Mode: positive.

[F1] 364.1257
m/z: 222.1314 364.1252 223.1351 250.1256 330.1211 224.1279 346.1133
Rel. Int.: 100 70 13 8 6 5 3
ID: Ranked ion formulas (unconfirmed): C15H26NO5S2+ 0.62. Top candidate: [M+H]+ of C15H25NO5S2. Under C15H26NO5S2+: fragments: 250.1256 C14H20NOS+, 224.1279 C12H18NO3+, 222.1314 C13H20NS+. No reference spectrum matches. RT 155 s.

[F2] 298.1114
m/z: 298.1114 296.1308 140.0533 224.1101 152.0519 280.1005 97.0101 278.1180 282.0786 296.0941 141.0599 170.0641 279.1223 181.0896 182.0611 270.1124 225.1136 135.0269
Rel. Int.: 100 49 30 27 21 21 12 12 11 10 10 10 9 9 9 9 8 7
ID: Losses from the precursor: H2O to 280.1005. Formula: undetermined. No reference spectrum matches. RT 158 s.

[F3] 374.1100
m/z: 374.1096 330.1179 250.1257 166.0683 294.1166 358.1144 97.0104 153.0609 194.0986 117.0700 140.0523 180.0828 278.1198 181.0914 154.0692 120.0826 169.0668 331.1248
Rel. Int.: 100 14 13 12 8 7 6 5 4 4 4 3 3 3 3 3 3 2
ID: Losses from the precursor: CO2 to 330.1179. Fragments with one fitting formula: 117.0700 C9H9+. Formula: undetermined. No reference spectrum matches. RT 156 s.

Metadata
Sample origin: Cyanobacteria
MS platform: maXis
Study design: A library of fractions from cyanobacterial collections was profiled by LC-MS/MS for natural product discovery on plates 32, 33 and 34. Runs are fractions of different collections plus solvent blanks; no experimental groups are compared.
Study: Cyanobacteria Plate 32 33 34
Keywords: cyanobacterial extracts
Repository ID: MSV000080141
